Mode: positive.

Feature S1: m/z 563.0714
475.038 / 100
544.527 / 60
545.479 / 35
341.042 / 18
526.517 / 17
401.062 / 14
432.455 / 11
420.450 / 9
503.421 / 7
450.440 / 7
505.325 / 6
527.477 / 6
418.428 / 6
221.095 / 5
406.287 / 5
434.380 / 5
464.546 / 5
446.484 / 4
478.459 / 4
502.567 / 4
Likely siloxane background ion. A better scan would help confirm this. Retention 14.0 min.

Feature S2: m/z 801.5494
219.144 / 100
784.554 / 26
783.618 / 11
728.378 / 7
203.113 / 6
Likely formula C48H69N3O6 ([M+NH4]+, ion C48H73N4O6+). Class: Benzene and substituted derivatives. This ion alone may not settle the call. Retention 14.0 min.
Annotated peaks: 203.113 C7H15N4O3+; 219.144 C8H19N4O3+

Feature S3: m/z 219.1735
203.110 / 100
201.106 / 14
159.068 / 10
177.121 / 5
Ion formula probably C15H23O+. A better scan would help confirm this. Much of the strong signal is not assigned to this ion. Retention 14.1 min.

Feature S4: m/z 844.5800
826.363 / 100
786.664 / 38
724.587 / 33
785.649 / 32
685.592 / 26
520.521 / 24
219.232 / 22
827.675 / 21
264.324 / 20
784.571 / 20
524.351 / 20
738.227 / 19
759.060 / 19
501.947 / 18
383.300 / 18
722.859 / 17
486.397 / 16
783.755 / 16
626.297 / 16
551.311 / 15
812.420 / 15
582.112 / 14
Ion formula probably C49H83NO8P+. A better scan would help confirm this. Retention 14.1 min.

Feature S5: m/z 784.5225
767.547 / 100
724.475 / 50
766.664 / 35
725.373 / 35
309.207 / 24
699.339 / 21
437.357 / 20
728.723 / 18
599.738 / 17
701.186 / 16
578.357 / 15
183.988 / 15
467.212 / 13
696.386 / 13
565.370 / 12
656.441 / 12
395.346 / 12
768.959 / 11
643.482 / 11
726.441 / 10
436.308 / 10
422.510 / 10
Ion formula probably C48H70N3O6+. This ion alone may not settle the call. Retention 14.2 min.

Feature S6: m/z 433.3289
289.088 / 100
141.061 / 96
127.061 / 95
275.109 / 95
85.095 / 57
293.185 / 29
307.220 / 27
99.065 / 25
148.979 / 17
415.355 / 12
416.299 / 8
Ion formula probably C27H45O4+. A better scan would help confirm this. Much of the strong signal is not assigned to this ion. Retention 14.2 min.

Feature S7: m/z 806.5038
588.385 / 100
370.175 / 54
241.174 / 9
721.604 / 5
Ion formula probably C48H69N3NaO6+. A better scan would help confirm this. Retention 14.3 min.

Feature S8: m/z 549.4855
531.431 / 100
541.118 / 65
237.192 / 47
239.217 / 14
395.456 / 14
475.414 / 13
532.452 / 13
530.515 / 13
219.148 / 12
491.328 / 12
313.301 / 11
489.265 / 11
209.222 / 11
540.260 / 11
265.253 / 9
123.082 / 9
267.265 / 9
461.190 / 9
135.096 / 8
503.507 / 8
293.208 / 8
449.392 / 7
The ion is C35H65O4+. A better scan would help confirm this. Much of the strong signal is not assigned to this ion. Retention 14.4 min.

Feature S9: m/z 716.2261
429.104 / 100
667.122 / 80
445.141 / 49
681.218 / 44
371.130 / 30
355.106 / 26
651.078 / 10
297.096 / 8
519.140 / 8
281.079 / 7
Likely siloxane background ion. A better scan would help confirm this. Retention 14.9 min.

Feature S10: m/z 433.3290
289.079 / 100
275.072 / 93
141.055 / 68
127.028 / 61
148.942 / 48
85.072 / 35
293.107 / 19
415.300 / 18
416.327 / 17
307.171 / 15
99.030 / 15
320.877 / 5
Ion formula probably C27H45O4+. Much of the strong signal is not assigned to this ion. Retention 15.0 min.

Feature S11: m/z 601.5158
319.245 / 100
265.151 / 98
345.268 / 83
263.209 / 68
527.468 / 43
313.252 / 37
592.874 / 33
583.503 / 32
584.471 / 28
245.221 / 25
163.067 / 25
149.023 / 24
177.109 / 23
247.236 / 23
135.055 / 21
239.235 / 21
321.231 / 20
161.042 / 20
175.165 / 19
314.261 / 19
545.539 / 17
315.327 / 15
Ion formula probably C39H69O4+. A better scan would help confirm this. Retention 15.2 min.

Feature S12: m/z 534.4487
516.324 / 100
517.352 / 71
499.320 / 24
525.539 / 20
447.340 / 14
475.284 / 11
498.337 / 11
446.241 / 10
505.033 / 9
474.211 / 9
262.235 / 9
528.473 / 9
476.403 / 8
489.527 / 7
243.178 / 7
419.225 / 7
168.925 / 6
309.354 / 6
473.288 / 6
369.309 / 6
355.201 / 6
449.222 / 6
Ion formula probably C33H60NO4+. A better scan would help confirm this. Much of the strong signal is not assigned to this ion. Retention 15.2 min.

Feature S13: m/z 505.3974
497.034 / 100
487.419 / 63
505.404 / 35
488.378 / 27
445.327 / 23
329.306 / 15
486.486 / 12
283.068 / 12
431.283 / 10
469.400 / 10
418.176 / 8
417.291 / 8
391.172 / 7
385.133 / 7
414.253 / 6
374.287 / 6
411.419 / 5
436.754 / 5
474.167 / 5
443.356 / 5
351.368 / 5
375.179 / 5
Ion formula probably C30H53N2O4+. A better scan would help confirm this. Much of the strong signal is not assigned to this ion. Retention 15.2 min.

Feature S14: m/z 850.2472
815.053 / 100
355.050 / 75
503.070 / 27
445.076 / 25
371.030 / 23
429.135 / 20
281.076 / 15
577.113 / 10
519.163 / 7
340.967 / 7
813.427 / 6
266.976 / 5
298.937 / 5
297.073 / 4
Likely siloxane background ion. A better scan would help confirm this. Retention 15.6 min.

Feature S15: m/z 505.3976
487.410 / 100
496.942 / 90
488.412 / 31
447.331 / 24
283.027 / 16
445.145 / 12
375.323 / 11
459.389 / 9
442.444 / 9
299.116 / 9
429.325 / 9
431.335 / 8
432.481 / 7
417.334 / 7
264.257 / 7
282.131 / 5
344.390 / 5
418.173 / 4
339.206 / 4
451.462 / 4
Ion formula probably C30H53N2O4+. A better scan would help confirm this. Much of the strong signal is not assigned to this ion. Retention 15.6 min.

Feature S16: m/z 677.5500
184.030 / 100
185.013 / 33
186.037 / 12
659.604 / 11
Likely inorganic or metal-containing ion. A better scan would help confirm this. Retention 15.7 min.

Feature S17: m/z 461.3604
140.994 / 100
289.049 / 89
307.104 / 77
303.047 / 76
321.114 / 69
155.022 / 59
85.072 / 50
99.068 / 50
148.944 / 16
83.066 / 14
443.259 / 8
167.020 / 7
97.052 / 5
The ion is C29H49O4+. A better scan would help confirm this. Much of the strong signal is not assigned to this ion. Retention 15.8 min.

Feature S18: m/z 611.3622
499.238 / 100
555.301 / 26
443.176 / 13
Ion formula probably C40H52O3P+. Class: Benzene and substituted derivatives. Retention 16.2 min.
Structure candidates for C40H51O3P [M+H]+, most likely first: CC(C)(C)c1ccc(OP(Oc2ccc(-c3ccccc3)cc2)Oc2ccc(C(C)(C)C)cc2C(C)(C)C)c(C(C)(C)C)c1 (in silico) 10%; none of these 90%
Annotated peaks: 443.176 C28H28O3P+ loss of C12H24; 499.238 C32H36O3P+ loss of C8H16; 555.301 C36H44O3P+ loss of C4H8

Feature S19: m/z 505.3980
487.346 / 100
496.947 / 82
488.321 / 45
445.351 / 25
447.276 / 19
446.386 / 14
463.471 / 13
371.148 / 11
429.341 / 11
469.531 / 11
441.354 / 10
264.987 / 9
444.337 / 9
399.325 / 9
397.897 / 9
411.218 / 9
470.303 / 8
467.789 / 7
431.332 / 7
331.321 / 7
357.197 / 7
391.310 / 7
Ion formula probably C30H53N2O4+. A better scan would help confirm this. Much of the strong signal is not assigned to this ion. Retention 16.2 min.

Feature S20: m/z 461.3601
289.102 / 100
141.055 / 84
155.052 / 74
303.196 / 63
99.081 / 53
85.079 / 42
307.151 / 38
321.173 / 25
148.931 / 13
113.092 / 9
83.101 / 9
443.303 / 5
Ion formula probably C29H49O4+. A better scan would help confirm this. Much of the strong signal is not assigned to this ion. Retention 16.3 min.

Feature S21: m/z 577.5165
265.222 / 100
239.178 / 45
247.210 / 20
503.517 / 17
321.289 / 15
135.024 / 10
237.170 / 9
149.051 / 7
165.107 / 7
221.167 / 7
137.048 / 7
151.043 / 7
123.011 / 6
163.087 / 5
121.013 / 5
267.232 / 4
Ion formula probably C37H69O4+. Retention 16.3 min.

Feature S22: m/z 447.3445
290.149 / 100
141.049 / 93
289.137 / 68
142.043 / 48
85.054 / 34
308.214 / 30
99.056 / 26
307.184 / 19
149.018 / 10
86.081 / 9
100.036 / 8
Ion formula probably C28H47O4+. A better scan would help confirm this. Much of the strong signal is not assigned to this ion. Retention 16.5 min.

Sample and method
Species: Homo sapiens
Instrument: LTQ Velos ETD
Clinical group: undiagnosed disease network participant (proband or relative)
Material: blood plasma
Method: LC-MS/MS lipidomics positive mode
Project: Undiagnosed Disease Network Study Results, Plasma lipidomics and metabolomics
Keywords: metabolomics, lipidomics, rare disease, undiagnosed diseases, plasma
